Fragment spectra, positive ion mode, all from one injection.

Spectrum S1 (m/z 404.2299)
120.0811 [100] (C8H10N+)
129.1025 [98] (C6H13N2O+)
165.1025 [43] (C9H13N2O+)
72.0811 [16] (C4H10N+)
259.1082 [10] (C14H15N2O3+ (loss of C6H15N3O))
276.1338 [10]
240.1342 [9] (C11H18N3O3+ (loss of C9H12N2O))
242.0816 [8] (C14H12NO3+ (loss of C6H18N4O))
121.0844 [7]
70.0655 [6] (C4H8N+)
239.1498 [5] (C11H19N4O2+ (loss of C9H11NO2))
166.1062 [4]
130.1060 [4]
298.1195 [3]
Annotation: Likely formula C20H29N5O4 ([M+H]+, ion C20H30N5O4+). Class: Carboxylic acids and derivatives. Estimated probability 0.76. Retention time: 136 s.
Ranked candidates for C20H29N5O4 [M+H]+: NC(=O)CCC(NC(=O)C(N)Cc1ccccc1)C(=O)NCC(=O)N1CCCC1 (in silico) (0.13); other (0.87)

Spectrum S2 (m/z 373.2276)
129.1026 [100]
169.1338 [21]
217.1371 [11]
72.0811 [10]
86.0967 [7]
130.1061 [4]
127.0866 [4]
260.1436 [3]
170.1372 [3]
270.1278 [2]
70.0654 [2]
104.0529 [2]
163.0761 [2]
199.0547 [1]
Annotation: Tentative formulas, best first: C25H29N2O+, score 0.79; C17H33N4O3S+, score 0.21. The first would be C25H28N2O as [M+H]+. Under C25H29N2O+: peaks explained: 169.1338 C9H17N2O+, 129.1026 C6H13N2O+, 86.0967 C5H12N+, 72.0811 C4H10N+. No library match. Retention time: 150 s.

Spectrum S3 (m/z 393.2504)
129.1026 [100] (C6H13N2O+)
84.0810 [14] (C5H10N+)
120.0811 [12] (C8H10N+)
130.1063 [11]
246.1816 [7] (C11H24N3O3+ (loss of C9H9NO))
231.1498 [4]
276.1712 [3]
147.1132 [3]
229.1548 [2]
294.1813 [2]
121.0848 [2]
86.0965 [2]
247.1845 [2]
70.0655 [2]
Annotation: [M+H]+ of C20H32N4O4; probably Phe-Lys-Val, CC(C)C(NC(=O)C(CCCCN)NC(=O)C(N)Cc1ccccc1)C(=O)O or a near isomer. Class: Polypeptides. Estimated probability 0.71. Retention time: 127 s.
Ranked candidates for C20H32N4O4 [M+H]+: Phe-Lys-Val, CC(C)C(NC(=O)C(CCCCN)NC(=O)C(N)Cc1ccccc1)C(=O)O (0.71); other (0.29)

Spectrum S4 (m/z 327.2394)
86.0966 [100] (C5H12N+)
199.1810 [73] (C11H23N2O+ (loss of C5H8N2O2))
227.1756 [33] (C12H23N2O2+ (loss of C4H8N2O))
112.1123 [21] (C7H14N+)
225.1963 [14] (C13H25N2O+ (loss of C3H6N2O2))
200.1845 [6]
112.0760 [5] (C6H10NO+)
284.1965 [5] (C14H26N3O3+ (loss of C2H5N))
140.0709 [4] (C7H10NO2+ (loss of C9H21N3O))
171.1133 [4] (C8H15N2O2+ (loss of C8H16N2O))
228.1792 [4]
87.0998 [4]
199.1078 [3]
70.0656 [3]
Annotation: Ion formula probably C16H31N4O3+. Estimated probability 0.76. Retention time: 147 s.

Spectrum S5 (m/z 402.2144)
120.0811 [100] (C8H10N+)
165.1025 [42] (C9H13N2O+)
70.0655 [23] (C4H8N+)
276.1343 [17] (C14H18N3O3+ (loss of C6H10N2O))
86.0967 [17] (C5H12N+)
127.0868 [16] (C6H11N2O+)
259.1082 [15] (C14H15N2O3+ (loss of C6H13N3O))
186.0882 [8] (C7H12N3O3+)
242.0814 [7] (C14H12NO3+ (loss of C6H16N4O))
121.0844 [6]
333.1554 [5] (C16H21N4O4+ (loss of C4H7N))
316.1307 [4] (C16H18N3O4+ (loss of C4H10N2))
168.0768 [4] (C7H10N3O2+)
237.1345 [4] (C11H17N4O2+ (loss of C9H11NO2))
Annotation: Ion formula probably C20H28N5O4+. Estimated probability 0.51. Retention time: 138 s.

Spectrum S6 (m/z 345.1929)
129.1026 [100] (C6H13N2O+)
120.0811 [21] (C8H10N+)
72.0811 [17] (C4H10N+)
191.1183 [10] (C11H15N2O+ (loss of C7H10N2O2))
200.1403 [7] (C9H18N3O2+ (loss of C9H7NO))
70.0655 [6] (C4H8N+)
210.1246 [5] (C10H16N3O2+ (loss of C8H9NO))
127.0870 [5] (C6H11N2O+)
219.1134 [4] (C12H15N2O2+ (loss of C6H10N2O))
121.0846 [3]
130.1061 [3]
192.1220 [3]
128.0903 [2]
220.1170 [1]
Annotation: Ion formula probably C18H25N4O3+. Another ion of the same compound would help confirm this. Estimated probability 0.73. Retention time: 140 s.

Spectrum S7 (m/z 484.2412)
70.0655 [100] (C4H8N+)
183.1496 [14] (C10H19N2O+)
296.1246 [13] (C13H18N3O5+ (loss of C8H16N2O3))
181.0615 [8] (C8H9N2O3+)
268.1298 [8] (C12H18N3O4+)
211.1444 [6] (C11H19N2O2+)
286.1764 [5] (C13H24N3O4+ (loss of C8H10N2O4))
86.0966 [4] (C5H12N+)
199.0729 [4]
171.0770 [3]
142.0503 [3]
86.0601 [2]
189.1243 [2]
297.1273 [2]
Annotation: Likely formula C21H33N5O8 ([M+H]+, ion C21H34N5O8+). Class: Carboxylic acids and derivatives. Estimated probability 0.84. Retention time: 141 s.

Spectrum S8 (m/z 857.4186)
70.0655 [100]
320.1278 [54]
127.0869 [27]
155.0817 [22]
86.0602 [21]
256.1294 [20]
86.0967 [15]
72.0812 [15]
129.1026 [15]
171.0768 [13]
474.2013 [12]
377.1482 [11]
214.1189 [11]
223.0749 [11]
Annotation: Small ions: 171.0768 C7H11N2O3+, 155.0817 C7H11N2O2+, 129.1026 C6H13N2O+, 127.0869 C6H11N2O+, 86.0967 C5H12N+, 86.0602 C4H8NO+, 72.0812 C4H10N+, 70.0655 C4H8N+. Often a marker: 86.0967 (leucine or isoleucine immonium), 70.0655 (proline immonium); isomers are possible. Formula: undetermined. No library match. Retention time: 144 s.

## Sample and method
Species: Homo sapiens
Mass spectrometer: Q Exactive
Sample metadata: treatment: no bleaching (control); material: tooth crown (enamel and dentin); method: C18 LC-MS/MS positive mode DDA, Q Exactive
Data set: phase 3 300 human teeth samples
MassIVE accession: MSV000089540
